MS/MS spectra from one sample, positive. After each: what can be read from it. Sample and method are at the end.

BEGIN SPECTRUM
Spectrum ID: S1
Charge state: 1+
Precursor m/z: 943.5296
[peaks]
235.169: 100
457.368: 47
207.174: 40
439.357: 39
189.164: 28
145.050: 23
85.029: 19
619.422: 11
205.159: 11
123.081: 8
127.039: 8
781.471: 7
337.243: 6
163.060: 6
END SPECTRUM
Likely formula C48H78O18 ([M+H]+, ion C48H79O18+). Class: Prenol lipids. Observed at 5.8 min.
Peak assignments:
781.471 C42H69O13+ (C6H10O5 lost)
619.422 C36H59O8+
457.368 C30H49O3+
439.357 C30H47O2+
235.169 C15H23O2+
207.174 C14H23O+
205.159 C14H21O+
189.164 C14H21+
163.060 C6H11O5+
145.050 C6H9O4+
127.039 C6H7O3+
123.081 C8H11O+
85.029 C4H5O2+

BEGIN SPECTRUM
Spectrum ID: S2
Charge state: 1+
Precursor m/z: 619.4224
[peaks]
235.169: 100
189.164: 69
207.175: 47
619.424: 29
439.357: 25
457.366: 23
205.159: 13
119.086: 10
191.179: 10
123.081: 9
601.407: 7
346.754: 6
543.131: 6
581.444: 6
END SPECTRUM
Best ion formula, uncertain: C36H59O8+. Observed at 5.8 min.
Peak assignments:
619.424 C36H59O8+ precursor
439.357 C30H47O2+ (C6H12O6 lost)
235.169 C15H23O2+
207.175 C14H23O+
205.159 C14H21O+
191.179 C14H23+
189.164 C14H21+
123.081 C8H11O+
119.086 C9H11+

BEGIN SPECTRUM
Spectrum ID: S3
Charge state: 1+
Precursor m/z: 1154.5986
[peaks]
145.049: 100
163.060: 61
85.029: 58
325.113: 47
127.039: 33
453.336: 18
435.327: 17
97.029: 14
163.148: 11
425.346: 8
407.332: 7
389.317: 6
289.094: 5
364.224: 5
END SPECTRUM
Best ion formula, uncertain: C54H92NO25+. This ion alone may not settle the call. Observed at 5.9 min.
Peak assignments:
453.336 C30H45O3+
435.327 C30H43O2+
407.332 C29H43O+
325.113 C12H21O10+
163.148 C12H19+
163.060 C6H11O5+
145.049 C6H9O4+
127.039 C6H7O3+
97.029 C5H5O2+
85.029 C4H5O2+

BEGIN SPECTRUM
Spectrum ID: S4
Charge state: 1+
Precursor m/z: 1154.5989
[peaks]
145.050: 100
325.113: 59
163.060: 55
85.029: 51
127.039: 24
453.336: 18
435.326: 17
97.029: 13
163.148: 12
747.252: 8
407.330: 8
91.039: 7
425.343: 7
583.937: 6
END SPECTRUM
Best ion formula, uncertain: C54H92NO25+. This ion alone may not settle the call. Observed at 5.9 min.
Peak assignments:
453.336 C30H45O3+
435.326 C30H43O2+
425.343 C29H45O2+
407.330 C29H43O+
325.113 C12H21O10+
163.148 C12H19+
163.060 C6H11O5+
145.050 C6H9O4+
127.039 C6H7O3+
97.029 C5H5O2+
91.039 C3H7O3+
85.029 C4H5O2+

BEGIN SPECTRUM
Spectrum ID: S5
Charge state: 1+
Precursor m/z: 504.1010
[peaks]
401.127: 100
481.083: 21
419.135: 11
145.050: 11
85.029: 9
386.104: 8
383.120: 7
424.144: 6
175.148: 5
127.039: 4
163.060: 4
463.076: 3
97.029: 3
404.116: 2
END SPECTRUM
Fragments with one fitting formula: 145.050 C6H9O4+, 85.029 C4H5O2+. No confident formula. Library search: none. Observed at 5.9 min.

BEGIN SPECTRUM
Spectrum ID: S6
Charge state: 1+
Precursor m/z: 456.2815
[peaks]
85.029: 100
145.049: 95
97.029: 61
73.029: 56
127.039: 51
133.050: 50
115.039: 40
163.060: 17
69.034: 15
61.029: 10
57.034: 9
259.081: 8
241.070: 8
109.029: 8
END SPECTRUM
[M+NH4]+ of C20H38O10; a weak lead is CCCCCCCCOC1OC(COC2OC(C)C(O)C(O)C2O)C(O)C(O)C1O or something close to it. Observed at 5.9 min.
Peak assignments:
241.070 C11H13O6+
163.060 C6H11O5+
145.049 C6H9O4+
133.050 C5H9O4+
127.039 C6H7O3+
115.039 C5H7O3+
109.029 C6H5O2+
97.029 C5H5O2+
85.029 C4H5O2+
73.029 C3H5O2+
69.034 C4H5O+
61.029 C2H5O2+
57.034 C3H5O+

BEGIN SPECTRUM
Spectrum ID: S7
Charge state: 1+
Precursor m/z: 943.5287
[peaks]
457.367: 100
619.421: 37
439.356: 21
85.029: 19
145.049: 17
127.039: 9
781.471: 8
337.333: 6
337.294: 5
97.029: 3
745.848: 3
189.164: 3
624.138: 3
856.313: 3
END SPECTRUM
Best ion formula, uncertain: C48H79O18+. This scan alone may not settle the call. Observed at 5.9 min.
Peak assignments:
619.421 C36H59O8+
457.367 C30H49O3+
439.356 C30H47O2+
145.049 C6H9O4+
127.039 C6H7O3+
85.029 C4H5O2+

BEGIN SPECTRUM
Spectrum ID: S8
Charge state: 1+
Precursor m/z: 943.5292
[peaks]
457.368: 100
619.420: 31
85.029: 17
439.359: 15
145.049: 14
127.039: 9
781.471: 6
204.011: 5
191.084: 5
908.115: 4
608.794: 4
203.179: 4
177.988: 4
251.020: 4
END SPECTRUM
Best ion formula, uncertain: C48H79O18+. This scan alone may not settle the call. Observed at 5.9 min.
Peak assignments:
619.420 C36H59O8+
457.368 C30H49O3+
203.179 C15H23+
145.049 C6H9O4+
127.039 C6H7O3+
85.029 C4H5O2+

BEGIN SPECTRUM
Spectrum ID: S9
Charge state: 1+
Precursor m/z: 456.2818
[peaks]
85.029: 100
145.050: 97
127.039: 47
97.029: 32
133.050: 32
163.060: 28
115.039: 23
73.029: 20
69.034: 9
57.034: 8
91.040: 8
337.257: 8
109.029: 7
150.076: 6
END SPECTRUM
[M+NH4]+ of C20H38O10; a weak lead is CCCCCCCCOC1OC(COC2OC(C)C(O)C(O)C2O)C(O)C(O)C1O or something close to it. Observed at 5.9 min.
Peak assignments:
163.060 C6H11O5+
150.076 C5H12NO4+
145.050 C6H9O4+
133.050 C5H9O4+
127.039 C6H7O3+
115.039 C5H7O3+
109.029 C6H5O2+
97.029 C5H5O2+
91.040 C3H7O3+
85.029 C4H5O2+
73.029 C3H5O2+
69.034 C4H5O+
57.034 C3H5O+

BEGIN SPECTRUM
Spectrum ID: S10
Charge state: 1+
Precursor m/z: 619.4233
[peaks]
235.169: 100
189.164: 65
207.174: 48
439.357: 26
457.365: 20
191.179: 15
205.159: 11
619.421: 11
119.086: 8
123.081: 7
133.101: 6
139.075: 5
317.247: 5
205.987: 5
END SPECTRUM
Best ion formula, uncertain: C36H59O8+. Observed at 5.9 min.
Peak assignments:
619.421 C36H59O8+ precursor
439.357 C30H47O2+ (C6H12O6 lost)
317.247 C21H33O2+
235.169 C15H23O2+
207.174 C14H23O+
205.159 C14H21O+
191.179 C14H23+
189.164 C14H21+
139.075 C8H11O2+
133.101 C10H13+
123.081 C8H11O+
119.086 C9H11+

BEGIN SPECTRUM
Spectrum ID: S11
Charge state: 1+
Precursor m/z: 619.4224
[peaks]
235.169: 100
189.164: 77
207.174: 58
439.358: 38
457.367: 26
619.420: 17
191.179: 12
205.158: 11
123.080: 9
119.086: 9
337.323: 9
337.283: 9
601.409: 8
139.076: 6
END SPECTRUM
Best ion formula, uncertain: C36H59O8+. Observed at 6.0 min.
Peak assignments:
619.420 C36H59O8+ precursor
601.409 C36H57O7+ (H2O lost)
457.367 C30H49O3+ (C6H10O5 lost)
439.358 C30H47O2+ (C6H12O6 lost)
235.169 C15H23O2+
207.174 C14H23O+
205.158 C14H21O+
191.179 C14H23+
189.164 C14H21+
139.076 C8H11O2+
123.080 C8H11O+
119.086 C9H11+

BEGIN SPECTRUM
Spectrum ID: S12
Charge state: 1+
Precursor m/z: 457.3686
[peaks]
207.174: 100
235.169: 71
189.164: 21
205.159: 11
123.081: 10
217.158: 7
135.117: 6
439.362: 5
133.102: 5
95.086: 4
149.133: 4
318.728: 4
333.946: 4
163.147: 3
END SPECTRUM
Ranked ion formulas (unconfirmed): C30H49O3+ (score 0.82, explains 67%). Under C30H49O3+: fragments: 235.169 C15H23O2+, 217.158 C15H21O+, 207.174 C14H23O+, 205.159 C14H21O+, 189.164 C14H21+, 135.117 C10H15+, 133.102 C10H13+, 123.081 C8H11O+, 95.086 C7H11+. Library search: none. Observed at 6.0 min.

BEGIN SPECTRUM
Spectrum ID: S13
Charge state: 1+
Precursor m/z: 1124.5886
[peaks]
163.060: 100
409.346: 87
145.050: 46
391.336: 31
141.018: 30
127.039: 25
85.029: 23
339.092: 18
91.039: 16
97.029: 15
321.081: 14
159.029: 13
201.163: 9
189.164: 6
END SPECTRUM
[M+NH4]+ of C53H86O24; a weak lead is Camellioside E, CC1(C)CCC2(O)C(O)CC3(C)C(=CCC4C5(C)CCC(OC6OC(C(=O)O)C(O)C(OC7OC(CO)C(O)C(O)C7OC7OC(CO)C(O)C(O)C7O)C6OC6OC(CO)C(O)C(O)C6O)C(C)(C)C5CCC43C)C2C1 or something close to it. Observed at 6.0 min.
Ranked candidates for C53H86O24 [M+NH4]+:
Camellioside E, CC1(C)CCC2(O)C(O)CC3(C)C(=CCC4C5(C)CCC(OC6OC(C(=O)O)C(O)C(OC7OC(CO)C(O)C(O)C7OC7OC(CO)C(O)C(O)C7O)C6OC6OC(CO)C(O)C(O)C6O)C(C)(C)C5CCC43C)C2C1 0.08
CC1(C)CC2C3=CCC4C5(C)CCC(OC6OC(C(=O)O)C(O)C(O)C6OC6OC(CO)C(O)C(O)C6OC6OC(CO)C(O)C(O)C6O)C(C)(CO)C5CCC4(C)C3(C)CCC2(C)C(OC2OCC(O)C(O)C2O)C1O 0.05
Soyasaponin A2, CC1(C)CC2C3=CCC4C5(C)CCC(OC6OC(C(=O)O)C(O)C(O)C6OC6OC(CO)C(O)C(O)C6O)C(C)(CO)C5CCC4(C)C3(C)CCC2(C)C(OC2OCC(O)C(OC3OC(CO)C(O)C(O)C3O)C2O)C1O 0.03
none of these 0.84
Peak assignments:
409.346 C29H45O+
391.336 C29H43+
339.092 C12H19O11+
321.081 C12H17O10+
189.164 C14H21+
163.060 C6H11O5+
159.029 C6H7O5+
145.050 C6H9O4+
141.018 C6H5O4+
127.039 C6H7O3+
97.029 C5H5O2+
91.039 C3H7O3+
85.029 C4H5O2+

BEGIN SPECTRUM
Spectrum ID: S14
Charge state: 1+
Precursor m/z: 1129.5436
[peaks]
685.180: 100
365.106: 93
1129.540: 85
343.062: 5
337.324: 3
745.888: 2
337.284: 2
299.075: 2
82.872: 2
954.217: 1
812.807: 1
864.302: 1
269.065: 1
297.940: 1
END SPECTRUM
Best ion formula, uncertain: C53H86NaO24+. Class: Prenol lipids. Observed at 6.0 min.
Peak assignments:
1129.540 C53H86NaO24+ precursor
685.180 C24H38NaO21+
365.106 C12H22NaO11+

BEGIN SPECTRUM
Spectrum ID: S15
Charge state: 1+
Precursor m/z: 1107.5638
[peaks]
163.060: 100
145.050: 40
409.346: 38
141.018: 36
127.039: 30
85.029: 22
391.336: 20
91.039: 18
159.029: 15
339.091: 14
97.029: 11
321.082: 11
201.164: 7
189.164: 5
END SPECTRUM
Fragments with one fitting formula: 163.060 C6H11O5+, 159.029 C6H7O5+, 145.050 C6H9O4+, 141.018 C6H5O4+, 127.039 C6H7O3+, 97.029 C5H5O2+, 91.039 C3H7O3+, 85.029 C4H5O2+. No confident formula. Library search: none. Observed at 6.0 min.

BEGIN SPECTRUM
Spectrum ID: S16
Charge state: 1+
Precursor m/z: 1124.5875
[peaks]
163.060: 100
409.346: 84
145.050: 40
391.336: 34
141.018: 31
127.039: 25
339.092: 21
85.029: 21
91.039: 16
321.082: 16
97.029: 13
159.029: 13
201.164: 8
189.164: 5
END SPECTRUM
[M+NH4]+ of C53H86O24; a weak lead is Camellioside E, CC1(C)CCC2(O)C(O)CC3(C)C(=CCC4C5(C)CCC(OC6OC(C(=O)O)C(O)C(OC7OC(CO)C(O)C(O)C7OC7OC(CO)C(O)C(O)C7O)C6OC6OC(CO)C(O)C(O)C6O)C(C)(C)C5CCC43C)C2C1 or something close to it. Class: Prenol lipids. Observed at 6.0 min.
Ranked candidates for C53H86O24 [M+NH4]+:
Camellioside E, CC1(C)CCC2(O)C(O)CC3(C)C(=CCC4C5(C)CCC(OC6OC(C(=O)O)C(O)C(OC7OC(CO)C(O)C(O)C7OC7OC(CO)C(O)C(O)C7O)C6OC6OC(CO)C(O)C(O)C6O)C(C)(C)C5CCC43C)C2C1 0.08
CC1(C)CC2C3=CCC4C5(C)CCC(OC6OC(C(=O)O)C(O)C(O)C6OC6OC(CO)C(O)C(O)C6OC6OC(CO)C(O)C(O)C6O)C(C)(CO)C5CCC4(C)C3(C)CCC2(C)C(OC2OCC(O)C(O)C2O)C1O 0.05
Soyasaponin A2, CC1(C)CC2C3=CCC4C5(C)CCC(OC6OC(C(=O)O)C(O)C(O)C6OC6OC(CO)C(O)C(O)C6O)C(C)(CO)C5CCC4(C)C3(C)CCC2(C)C(OC2OCC(O)C(OC3OC(CO)C(O)C(O)C3O)C2O)C1O 0.03
none of these 0.84
Peak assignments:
409.346 C29H45O+
391.336 C29H43+
339.092 C12H19O11+
321.082 C12H17O10+
201.164 C15H21+
189.164 C14H21+
163.060 C6H11O5+
159.029 C6H7O5+
145.050 C6H9O4+
141.018 C6H5O4+
127.039 C6H7O3+
97.029 C5H5O2+
91.039 C3H7O3+
85.029 C4H5O2+

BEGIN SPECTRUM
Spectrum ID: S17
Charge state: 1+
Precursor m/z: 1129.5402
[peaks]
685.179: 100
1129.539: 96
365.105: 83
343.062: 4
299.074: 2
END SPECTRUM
Best ion formula, uncertain: C53H86NaO24+. Observed at 6.0 min.
Peak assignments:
1129.539 C53H86NaO24+ precursor
685.179 C24H38NaO21+
365.105 C12H22NaO11+

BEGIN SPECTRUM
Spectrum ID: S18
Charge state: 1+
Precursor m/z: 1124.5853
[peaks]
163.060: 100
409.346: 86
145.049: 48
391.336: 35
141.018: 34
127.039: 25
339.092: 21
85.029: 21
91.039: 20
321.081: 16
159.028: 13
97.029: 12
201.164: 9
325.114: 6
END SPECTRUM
[M+NH4]+ of C53H86O24; a weak lead is Camellioside E, CC1(C)CCC2(O)C(O)CC3(C)C(=CCC4C5(C)CCC(OC6OC(C(=O)O)C(O)C(OC7OC(CO)C(O)C(O)C7OC7OC(CO)C(O)C(O)C7O)C6OC6OC(CO)C(O)C(O)C6O)C(C)(C)C5CCC43C)C2C1 or something close to it. Class: Prenol lipids. Observed at 6.0 min.
Ranked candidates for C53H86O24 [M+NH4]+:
Camellioside E, CC1(C)CCC2(O)C(O)CC3(C)C(=CCC4C5(C)CCC(OC6OC(C(=O)O)C(O)C(OC7OC(CO)C(O)C(O)C7OC7OC(CO)C(O)C(O)C7O)C6OC6OC(CO)C(O)C(O)C6O)C(C)(C)C5CCC43C)C2C1 0.08
CC1(C)CC2C3=CCC4C5(C)CCC(OC6OC(C(=O)O)C(O)C(O)C6OC6OC(CO)C(O)C(O)C6OC6OC(CO)C(O)C(O)C6O)C(C)(CO)C5CCC4(C)C3(C)CCC2(C)C(OC2OCC(O)C(O)C2O)C1O 0.05
Soyasaponin A2, CC1(C)CC2C3=CCC4C5(C)CCC(OC6OC(C(=O)O)C(O)C(O)C6OC6OC(CO)C(O)C(O)C6O)C(C)(CO)C5CCC4(C)C3(C)CCC2(C)C(OC2OCC(O)C(OC3OC(CO)C(O)C(O)C3O)C2O)C1O 0.03
none of these 0.84
Peak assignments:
409.346 C29H45O+
391.336 C29H43+
339.092 C12H19O11+
325.114 C12H21O10+
201.164 C15H21+
163.060 C6H11O5+
159.028 C6H7O5+
145.049 C6H9O4+
141.018 C6H5O4+
127.039 C6H7O3+
97.029 C5H5O2+
91.039 C3H7O3+
85.029 C4H5O2+

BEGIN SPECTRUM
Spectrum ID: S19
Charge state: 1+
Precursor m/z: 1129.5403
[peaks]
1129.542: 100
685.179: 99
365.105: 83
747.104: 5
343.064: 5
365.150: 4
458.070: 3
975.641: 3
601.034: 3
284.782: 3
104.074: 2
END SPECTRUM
Best ion formula, uncertain: C53H86NaO24+. Class: Prenol lipids. Observed at 6.0 min.
Peak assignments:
1129.542 C53H86NaO24+ precursor
685.179 C24H38NaO21+
365.105 C12H22NaO11+
343.064 C12H16NaO10+

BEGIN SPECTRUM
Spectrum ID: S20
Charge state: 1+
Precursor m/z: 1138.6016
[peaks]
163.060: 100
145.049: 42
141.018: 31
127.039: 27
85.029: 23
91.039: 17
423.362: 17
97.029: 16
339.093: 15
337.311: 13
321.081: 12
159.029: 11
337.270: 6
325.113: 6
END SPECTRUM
[M+NH4]+ of C54H88O24; a weak lead is Camellioside D, CC1(C)CCC2(CO)C(O)CC3(C)C(=CCC4C5(C)CCC(OC6OC(C(=O)O)C(O)C(OC7OC(CO)C(O)C(O)C7OC7OC(CO)C(O)C(O)C7O)C6OC6OC(CO)C(O)C(O)C6O)C(C)(C)C5CCC43C)C2C1 or something close to it. Observed at 6.1 min.
Peak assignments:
423.362 C30H47O+
339.093 C12H19O11+
337.311 C22H41O2+
325.113 C12H21O10+
321.081 C12H17O10+
163.060 C6H11O5+
159.029 C6H7O5+
145.049 C6H9O4+
141.018 C6H5O4+
127.039 C6H7O3+
97.029 C5H5O2+
91.039 C3H7O3+
85.029 C4H5O2+

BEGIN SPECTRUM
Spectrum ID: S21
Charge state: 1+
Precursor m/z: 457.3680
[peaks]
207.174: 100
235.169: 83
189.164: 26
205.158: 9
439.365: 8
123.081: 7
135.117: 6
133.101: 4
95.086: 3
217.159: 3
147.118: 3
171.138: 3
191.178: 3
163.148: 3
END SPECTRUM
Ranked ion formulas (unconfirmed): C30H49O3+ (score 0.90, explains 79%). Under C30H49O3+: peaks explained: 235.169 C15H23O2+, 207.174 C14H23O+, 205.158 C14H21O+, 189.164 C14H21+, 135.117 C10H15+, 133.101 C10H13+, 123.081 C8H11O+. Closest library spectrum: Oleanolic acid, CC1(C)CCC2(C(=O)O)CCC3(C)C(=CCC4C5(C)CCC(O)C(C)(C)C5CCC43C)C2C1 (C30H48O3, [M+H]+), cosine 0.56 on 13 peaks; too weak to name it. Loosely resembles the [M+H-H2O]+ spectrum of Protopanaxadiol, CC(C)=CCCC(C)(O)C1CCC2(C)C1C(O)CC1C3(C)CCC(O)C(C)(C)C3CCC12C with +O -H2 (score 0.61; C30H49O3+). Observed at 6.1 min.

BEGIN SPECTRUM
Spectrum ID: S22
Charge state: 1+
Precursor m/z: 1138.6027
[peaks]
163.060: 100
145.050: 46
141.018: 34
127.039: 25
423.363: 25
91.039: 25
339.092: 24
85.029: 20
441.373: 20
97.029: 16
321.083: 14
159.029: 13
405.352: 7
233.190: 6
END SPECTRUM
[M+NH4]+ of C54H88O24; a weak lead is Camellioside D, CC1(C)CCC2(CO)C(O)CC3(C)C(=CCC4C5(C)CCC(OC6OC(C(=O)O)C(O)C(OC7OC(CO)C(O)C(O)C7OC7OC(CO)C(O)C(O)C7O)C6OC6OC(CO)C(O)C(O)C6O)C(C)(C)C5CCC43C)C2C1 or something close to it. Observed at 6.1 min.
Peak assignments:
441.373 C30H49O2+
423.363 C30H47O+
405.352 C30H45+
339.092 C12H19O11+
233.190 C16H25O+
163.060 C6H11O5+
159.029 C6H7O5+
145.050 C6H9O4+
141.018 C6H5O4+
127.039 C6H7O3+
97.029 C5H5O2+
91.039 C3H7O3+
85.029 C4H5O2+

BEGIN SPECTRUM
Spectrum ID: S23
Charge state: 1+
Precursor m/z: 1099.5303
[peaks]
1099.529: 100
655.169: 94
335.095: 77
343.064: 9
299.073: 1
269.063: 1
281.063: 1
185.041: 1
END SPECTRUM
Best ion formula, uncertain: C52H84NaO23+. Observed at 6.1 min.
Peak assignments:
1099.529 C52H84NaO23+ precursor
655.169 C23H36NaO20+
343.064 C12H16NaO10+
335.095 C11H20NaO10+

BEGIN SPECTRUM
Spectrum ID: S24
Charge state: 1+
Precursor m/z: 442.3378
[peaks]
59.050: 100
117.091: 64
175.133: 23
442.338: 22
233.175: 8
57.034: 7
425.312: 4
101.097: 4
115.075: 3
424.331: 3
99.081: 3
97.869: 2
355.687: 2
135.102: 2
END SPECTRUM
[M+NH4]+ of C21H44O8, probably PPG (7), CC(O)COC(C)COC(C)COC(C)COC(C)COC(C)COC(C)CO. Observed at 6.1 min.
Ranked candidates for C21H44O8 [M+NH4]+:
PPG (7), CC(O)COC(C)COC(C)COC(C)COC(C)COC(C)COC(C)CO 0.86
CC(O)COCC(C)OCC(C)OCC(C)OCC(C)OCC(C)OCC(C)O 0.03
none of these 0.11
Peak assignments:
442.338 C21H48NO8+ precursor
233.175 C12H25O4+
175.133 C9H19O3+
117.091 C6H13O2+
59.050 C3H7O+
57.034 C3H5O+

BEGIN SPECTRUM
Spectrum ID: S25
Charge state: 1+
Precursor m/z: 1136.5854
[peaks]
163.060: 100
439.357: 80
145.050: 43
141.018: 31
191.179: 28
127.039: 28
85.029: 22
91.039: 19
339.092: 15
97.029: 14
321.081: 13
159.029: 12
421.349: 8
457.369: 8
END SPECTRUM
[M+NH4]+ of C54H86O24; a weak lead is Calendulaglycoside A, CC1(C)CCC2(C(=O)OC3OC(CO)C(O)C(O)C3O)CCC3(C)C(=CCC4C5(C)CCC(OC6OC(C(=O)O)C(O)C(OC7OC(CO)C(O)C(O)C7O)C6OC6OC(CO)C(O)C(O)C6O)C(C)(C)C5CCC43C)C2C1 or something close to it. Observed at 6.2 min.
Ranked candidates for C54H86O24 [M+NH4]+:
Calendulaglycoside A, CC1(C)CCC2(C(=O)OC3OC(CO)C(O)C(O)C3O)CCC3(C)C(=CCC4C5(C)CCC(OC6OC(C(=O)O)C(O)C(OC7OC(CO)C(O)C(O)C7O)C6OC6OC(CO)C(O)C(O)C6O)C(C)(C)C5CCC43C)C2C1 0.14
CC1(C)CCC2(C(=O)OC3OC(CO)C(O)C(O)C3O)CCC3(C)C(=CCC4C5(C)CCC(OC6OC(C(=O)O)C(OC7OC(CO)C(O)C(O)C7O)C(OC7OC(CO)C(O)C(O)C7O)C6O)C(C)(C)C5CCC43C)C2C1 0.13
CC1(C)CCC2(CO)C(=O)CC3(C)C(=CCC4C5(C)CCC(OC6OC(C(=O)O)C(O)C(OC7OC(CO)C(O)C(O)C7OC7OC(CO)C(O)C(O)C7O)C6OC6OC(CO)C(O)C(O)C6O)C(C)(C)C5CCC43C)C2C1 0.12
Sandrosaponin IX, CC1(C)CCC2(C(=O)OC3OC(CO)C(O)C(O)C3O)CCC3(C)C(=CCC4C5(C)CCC(OC6OC(C(=O)O)C(O)C(O)C6OC6OC(CO)C(O)C(O)C6OC6OC(CO)C(O)C(O)C6O)C(C)(C)C5CCC43C)C2C1 0.11
none of these 0.50
Peak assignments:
457.369 C30H49O3+
439.357 C30H47O2+
339.092 C12H19O11+
191.179 C14H23+
163.060 C6H11O5+
159.029 C6H7O5+
145.050 C6H9O4+
141.018 C6H5O4+
127.039 C6H7O3+
97.029 C5H5O2+
91.039 C3H7O3+
85.029 C4H5O2+

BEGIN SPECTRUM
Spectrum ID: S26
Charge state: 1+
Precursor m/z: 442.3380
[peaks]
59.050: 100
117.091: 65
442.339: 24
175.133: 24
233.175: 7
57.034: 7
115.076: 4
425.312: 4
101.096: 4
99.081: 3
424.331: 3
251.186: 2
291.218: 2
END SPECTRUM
[M+NH4]+ of C21H44O8, probably PPG (7), CC(O)COC(C)COC(C)COC(C)COC(C)COC(C)COC(C)CO. Observed at 6.2 min.
Ranked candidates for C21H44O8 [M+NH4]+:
PPG (7), CC(O)COC(C)COC(C)COC(C)COC(C)COC(C)COC(C)CO 0.86
CC(O)COCC(C)OCC(C)OCC(C)OCC(C)OCC(C)OCC(C)O 0.03
none of these 0.11
Peak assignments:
442.339 C21H48NO8+ precursor
425.312 C21H45O8+ (NH3 lost)
233.175 C12H25O4+
175.133 C9H19O3+
117.091 C6H13O2+
115.076 C6H11O2+
59.050 C3H7O+
57.034 C3H5O+

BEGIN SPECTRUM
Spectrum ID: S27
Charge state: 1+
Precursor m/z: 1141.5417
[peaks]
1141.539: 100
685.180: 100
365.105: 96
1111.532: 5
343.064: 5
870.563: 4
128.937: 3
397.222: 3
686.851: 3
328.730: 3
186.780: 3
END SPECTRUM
[M+Na]+ of C54H86O24; a weak lead is CC1(C)CCC2(CO)C(=O)CC3(C)C(=CCC4C5(C)CCC(OC6OC(C(=O)O)C(O)C(OC7OC(CO)C(O)C(O)C7OC7OC(CO)C(O)C(O)C7O)C6OC6OC(CO)C(O)C(O)C6O)C(C)(C)C5CCC43C)C2C1 or something close to it. Observed at 6.2 min.
Ranked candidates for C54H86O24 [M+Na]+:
CC1(C)CCC2(CO)C(=O)CC3(C)C(=CCC4C5(C)CCC(OC6OC(C(=O)O)C(O)C(OC7OC(CO)C(O)C(O)C7OC7OC(CO)C(O)C(O)C7O)C6OC6OC(CO)C(O)C(O)C6O)C(C)(C)C5CCC43C)C2C1 0.14
none of these 0.86
Peak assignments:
1141.539 C54H86NaO24+ precursor
1111.532 C53H84NaO23+ (CH2O lost)
685.180 C24H38NaO21+
365.105 C12H22NaO11+
343.064 C12H16NaO10+

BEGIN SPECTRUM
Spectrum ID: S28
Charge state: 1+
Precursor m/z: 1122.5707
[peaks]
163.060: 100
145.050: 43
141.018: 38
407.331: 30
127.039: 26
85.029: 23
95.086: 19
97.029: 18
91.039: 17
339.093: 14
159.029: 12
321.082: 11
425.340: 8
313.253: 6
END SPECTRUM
[M+NH4]+ of C53H84O24; a weak lead is CC1(C)CCC2C(=O)CC3(C)C(=CCC4C5(C)CCC(OC6OC(C(=O)O)C(OC7OC(CO)C(O)C(O)C7OC7OC(CO)C(O)C(O)C7O)C(O)C6OC6OC(CO)C(O)C(O)C6O)C(C)(C)C5CCC43C)C2(O)C1 or something close to it. Class: Organooxygen compounds. Observed at 6.2 min.
Ranked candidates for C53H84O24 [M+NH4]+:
Camellidin II, CC1(C)CCC2C(=O)CC3(C)C(=CCC4C5(C)CCC(OC6OC(C(=O)O)C(O)C(OC7OC(CO)C(O)C(O)C7OC7OC(CO)C(O)C(O)C7O)C6OC6OC(CO)C(O)C(O)C6O)C(C)(C)C5CCC43C)C2(O)C1 0.20
Camellioside a, CC1(C)CCC2(O)C(=O)CC3(C)C(=CCC4C5(C)CCC(OC6OC(C(=O)O)C(O)C(OC7OC(CO)C(O)C(O)C7OC7OC(CO)C(O)C(O)C7O)C6OC6OC(CO)C(O)C(O)C6O)C(C)(C)C5CCC43C)C2C1 0.16
CC1(C)CCC2C(=O)CC3(C)C(=CCC4C5(C)CCC(OC6OC(C(=O)O)C(O)C(O)C6OC6OC(CO)C(OC7OC(CO)C(O)C(O)C7OC7OC(CO)C(O)C(O)C7O)C(O)C6O)C(C)(C)C5CCC43C)C2(O)C1 0.06
CC1(C)CCC2C(=O)CC3(C)C(=CCC4C5(C)CCC(OC6OC(C(=O)O)C(OC7OC(CO)C(O)C(O)C7OC7OC(CO)C(O)C(O)C7O)C(O)C6OC6OC(CO)C(O)C(O)C6O)C(C)(C)C5CCC43C)C2(O)C1 0.03
CC1(C)CC(OC2OCC(O)C(O)C2O)C2(C)CCC3(C)C(=CC(=O)C4C5(C)CCC(OC6OC(C(=O)O)C(O)C(O)C6OC6OC(CO)C(O)C(OC7OC(CO)C(O)C(O)C7O)C6O)C(C)(CO)C5CCC43C)C2C1 0.03
none of these 0.52
Peak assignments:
407.331 C29H43O+
339.093 C12H19O11+
321.082 C12H17O10+
313.253 C22H33O+
163.060 C6H11O5+
159.029 C6H7O5+
145.050 C6H9O4+
141.018 C6H5O4+
127.039 C6H7O3+
97.029 C5H5O2+
95.086 C7H11+
91.039 C3H7O3+
85.029 C4H5O2+

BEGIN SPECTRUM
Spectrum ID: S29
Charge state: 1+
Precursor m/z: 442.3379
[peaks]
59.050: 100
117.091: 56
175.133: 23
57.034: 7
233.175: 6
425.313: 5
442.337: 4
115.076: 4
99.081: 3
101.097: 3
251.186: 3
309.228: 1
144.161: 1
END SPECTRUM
[M+NH4]+ of C21H44O8, probably PPG (7), CC(O)COC(C)COC(C)COC(C)COC(C)COC(C)COC(C)CO. Class: Organooxygen compounds. Observed at 6.2 min.
Ranked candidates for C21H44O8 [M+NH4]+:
PPG (7), CC(O)COC(C)COC(C)COC(C)COC(C)COC(C)COC(C)CO 0.86
CC(O)COCC(C)OCC(C)OCC(C)OCC(C)OCC(C)OCC(C)O 0.03
none of these 0.11
Peak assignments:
442.337 C21H48NO8+ precursor
233.175 C12H25O4+
175.133 C9H19O3+
117.091 C6H13O2+
59.050 C3H7O+
57.034 C3H5O+

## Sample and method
Species: Neolitsea sericea
Instrument: Orbitrap Fusion
Run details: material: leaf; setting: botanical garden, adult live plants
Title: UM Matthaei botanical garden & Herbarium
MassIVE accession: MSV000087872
